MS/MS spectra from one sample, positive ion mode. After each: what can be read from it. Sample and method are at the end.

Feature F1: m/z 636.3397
5 to 30% | 120.081 [C8H10N+] / 141.098 / 155.080 / 183.153 / 198.125 / 200.046 / 213.160 [C11H21N2O2+] / 229.121 [C15H17O2+] / 229.154 [C11H21N2O3+] / 233.164 [C14H21N2O+] / 234.130 / 238.124 [C16H16NO+] / 252.135 / 261.156 / 262.124 / 262.168 / 275.140 / 279.133 [C14H19N2O4+] / 280.133 [C18H18NO2+] / 283.131 [C18H19O3+] / 305.177 / 357.251 / 358.213 / 373.159 / 376.186 / 379.203 / 418.652 / 427.238 / 476.251 / 491.216 [C28H31N2O6+] / 519.228 / 521.188 / 581.340 / 636.347
over 30% | 233.128 [C13H17N2O2+] / 261.122 [C14H17N2O3+]
What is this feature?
Ion C34H46N5O7+, likely [M+H]+ of C34H45N5O7; structure open. A better scan would help confirm this. Retention 239 s.
Candidates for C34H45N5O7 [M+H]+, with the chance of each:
- CCC(C)C(NC(=O)C(N)Cc1ccccc1)C(=O)N1CCCC1C(=O)NC(Cc1ccc(O)cc1)C(=O)N1CCCC1C(=O)O (in silico): 0.06
- CC(C)CC(NC(=O)C(N)Cc1ccccc1)C(=O)N1CCCC1C(=O)NC(Cc1ccc(O)cc1)C(=O)N1CCCC1C(=O)O (in silico): 0.04
- not listed: 0.90

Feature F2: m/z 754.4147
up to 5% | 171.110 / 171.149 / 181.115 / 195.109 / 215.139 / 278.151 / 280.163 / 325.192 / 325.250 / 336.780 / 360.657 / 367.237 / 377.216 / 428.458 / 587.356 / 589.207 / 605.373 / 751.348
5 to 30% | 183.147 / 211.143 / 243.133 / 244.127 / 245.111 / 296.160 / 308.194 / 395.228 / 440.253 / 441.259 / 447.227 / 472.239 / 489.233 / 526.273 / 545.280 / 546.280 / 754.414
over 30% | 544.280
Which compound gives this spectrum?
Not annotated. Retention 221 s.

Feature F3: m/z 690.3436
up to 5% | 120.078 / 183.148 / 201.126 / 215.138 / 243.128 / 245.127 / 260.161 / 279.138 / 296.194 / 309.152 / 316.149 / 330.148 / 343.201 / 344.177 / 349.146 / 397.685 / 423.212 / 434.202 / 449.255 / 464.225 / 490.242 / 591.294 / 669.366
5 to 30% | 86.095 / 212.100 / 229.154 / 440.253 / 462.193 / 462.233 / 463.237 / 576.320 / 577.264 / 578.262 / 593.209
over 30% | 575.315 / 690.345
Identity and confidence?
Candidate ion formulas, none certain: C31H52N3O14+, score 0.19. Retention 217 s.

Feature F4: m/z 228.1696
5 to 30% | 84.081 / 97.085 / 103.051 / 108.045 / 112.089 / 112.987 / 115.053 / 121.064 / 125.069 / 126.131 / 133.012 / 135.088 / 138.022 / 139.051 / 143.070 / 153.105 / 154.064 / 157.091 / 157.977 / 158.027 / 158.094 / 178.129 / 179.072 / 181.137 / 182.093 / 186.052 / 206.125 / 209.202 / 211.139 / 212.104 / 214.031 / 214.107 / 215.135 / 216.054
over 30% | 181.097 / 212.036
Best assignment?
Small ions: 84.081 C5H10N+. Commonly read as 84.081 (lysine or pipecolate immonium), though other structures fit. Retention 185 s.

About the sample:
Organism or sample type: Achromobacter xylosoxidans
MS platform: maXis
Study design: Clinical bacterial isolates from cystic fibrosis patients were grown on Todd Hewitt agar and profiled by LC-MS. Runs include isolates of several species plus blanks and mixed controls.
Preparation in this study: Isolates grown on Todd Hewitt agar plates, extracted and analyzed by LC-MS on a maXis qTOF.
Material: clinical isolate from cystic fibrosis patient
Medium: Todd Hewitt agar
Data set: CF Strains Todd Hewitt Agar
Accession: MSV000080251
